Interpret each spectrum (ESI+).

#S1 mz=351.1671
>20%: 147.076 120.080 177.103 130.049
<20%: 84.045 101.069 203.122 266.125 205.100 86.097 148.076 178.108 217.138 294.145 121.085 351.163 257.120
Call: [M+H]+ of C16H22N4O5; probably Gly-Phe-Gln, NCC(=O)NC(Cc1ccccc1)C(=O)NC(CCC(N)=O)C(=O)O or a near isomer. Class: Carboxylic acids and derivatives. (p = 0.74). RT = 0.6 min.
Ranked candidates for C16H22N4O5 [M+H]+: Gly-Phe-Gln, NCC(=O)NC(Cc1ccccc1)C(=O)NC(CCC(N)=O)C(=O)O 0.74; none of these 0.26
Assigned peaks: 84.045 = C4H6NO+; 86.097 = C5H12N+; 120.080 = C8H10N+; 130.049 = C5H8NO3+; 147.076 = C5H11N2O3+; 148.076 = C9H10NO+; 177.103 = C10H13N2O+; 294.145 = C14H20N3O4+ (C2H3NO lost); 351.163 = C16H23N4O5+ (precursor)

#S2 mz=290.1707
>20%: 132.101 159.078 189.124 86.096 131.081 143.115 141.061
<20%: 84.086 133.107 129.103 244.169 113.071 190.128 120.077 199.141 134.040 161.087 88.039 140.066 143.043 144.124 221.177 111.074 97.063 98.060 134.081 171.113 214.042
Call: Ion C12H24N3O5+, likely [M+H]+ of C12H23N3O5; structure open. (p = 0.84). RT = 0.9 min.
Ranked candidates for C12H23N3O5 [M+H]+: Thr-Gly-Ile, CCC(C)C(NC(=O)CNC(=O)C(N)C(C)O)C(=O)O 0.29; Thr-Gly-Leu, CC(C)CC(NC(=O)CNC(=O)C(N)C(C)O)C(=O)O 0.08; none of these 0.63
Assigned peaks: 86.096 = C5H12N+; 88.039 = C3H6NO2+; 98.060 = C5H8NO+; 113.071 = C5H9N2O+; 120.077 = C3H10N3O2+; 129.103 = C6H13N2O+; 131.081 = C5H11N2O2+; 132.101 = C6H14NO2+; 134.081 = C5H12NO3+; 159.078 = C9H9N3+•; 171.113 = C8H15N2O2+; 189.124 = C8H17N2O3+

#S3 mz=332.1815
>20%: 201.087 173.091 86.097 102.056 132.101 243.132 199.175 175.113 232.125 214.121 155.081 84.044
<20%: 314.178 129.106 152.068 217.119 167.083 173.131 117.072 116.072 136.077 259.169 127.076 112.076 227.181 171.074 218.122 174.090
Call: Ion C14H26N3O6+, likely [M+H]+ of C14H25N3O6; structure open. (p = 0.82). RT = 1.0 min.
Ranked candidates for C14H25N3O6 [M+H]+: Glu-Ala-Leu, CC(C)CC(NC(=O)C(C)NC(=O)C(N)CCC(=O)O)C(=O)O 0.15; Ile-Glu-Ala, CCC(C)C(N)C(=O)NC(CCC(=O)O)C(=O)NC(C)C(=O)O 0.09; Ala-Glu-Ile, CCC(C)C(NC(=O)C(CCC(=O)O)NC(=O)C(C)N)C(=O)O 0.09; Glu-Ala-Ile, CCC(C)C(NC(=O)C(C)NC(=O)C(N)CCC(=O)O)C(=O)O 0.05; none of these 0.62
Assigned peaks: 84.044 = C4H6NO+; 86.097 = C5H12N+; 102.056 = C4H8NO2+; 112.076 = C6H10NO+; 127.076 = C7H11O2+; 132.101 = C6H14NO2+; 155.081 = C7H11N2O2+; 173.091 = C7H13N2O3+; 173.131 = C13H17+; 175.113 = C12H15O+; 201.087 = C8H13N2O4+; 217.119 = C9H17N2O4+; 243.132 = C11H19N2O4+ (C3H7NO2 lost)

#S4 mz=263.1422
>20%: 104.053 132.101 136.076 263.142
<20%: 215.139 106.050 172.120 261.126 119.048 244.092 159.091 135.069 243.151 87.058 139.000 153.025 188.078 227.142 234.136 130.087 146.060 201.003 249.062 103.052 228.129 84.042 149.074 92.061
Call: Tentative formulas, best first: C11H23N2O3S+ (score 0.46, explains 59%). Mass differences fit CH4S to 215.139. Low-mass fragments fit 130.087 C6H12NO2+, 106.050 C3H8NO3+. RT = 1.6 min

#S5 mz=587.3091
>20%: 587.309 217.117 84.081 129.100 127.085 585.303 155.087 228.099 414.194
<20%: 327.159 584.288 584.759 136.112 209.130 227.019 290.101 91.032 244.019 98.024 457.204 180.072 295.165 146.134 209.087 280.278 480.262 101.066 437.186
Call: Low-mass fragments fit 136.112 C9H14N+, 98.024 C4H4NO2+, 84.081 C5H10N+. Possible markers: 84.081 (lysine or pipecolate immonium). RT = 1.6 min

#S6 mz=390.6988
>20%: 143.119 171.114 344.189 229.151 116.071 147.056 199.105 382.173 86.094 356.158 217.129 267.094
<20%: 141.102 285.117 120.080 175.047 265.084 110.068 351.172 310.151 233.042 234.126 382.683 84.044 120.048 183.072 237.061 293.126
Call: Low-mass fragments fit 143.119 C7H15N2O+, 120.080 C8H10N+, 116.071 C5H10NO2+, 84.044 C4H6NO+. Possible markers: 120.080 (phenylalanine immonium). RT = 2.7 min

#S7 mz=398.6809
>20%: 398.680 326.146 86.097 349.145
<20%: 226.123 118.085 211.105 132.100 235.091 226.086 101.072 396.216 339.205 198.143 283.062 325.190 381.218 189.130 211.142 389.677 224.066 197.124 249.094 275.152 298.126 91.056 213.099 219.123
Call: Low-mass fragments fit 118.085 C5H12NO2+, 101.072 C4H9N2O+, 86.097 C5H12N+. Possible markers: 86.097 (leucine or isoleucine immonium). RT = 2.7 min

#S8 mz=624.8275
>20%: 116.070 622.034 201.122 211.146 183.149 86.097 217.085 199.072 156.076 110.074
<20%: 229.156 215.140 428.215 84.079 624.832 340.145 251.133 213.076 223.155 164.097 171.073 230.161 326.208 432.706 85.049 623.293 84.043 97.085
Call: Low-mass fragments fit 116.070 C5H10NO2+, 86.097 C5H12N+. Possible markers: 86.097 (leucine or isoleucine immonium). RT = 2.7 min

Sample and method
Study organism: Homo sapiens
Acquired on: maXis
Extract: SPE, 100% methanol elution
Setting: aerobic
Strain: Arcobacter butzleri JV22
Material: culture supernatant
Method: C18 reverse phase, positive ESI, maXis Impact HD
Medium: brain heart infusion broth
Study: HMP cultures full set
Tags: bacteria, cultures, gut
Accession: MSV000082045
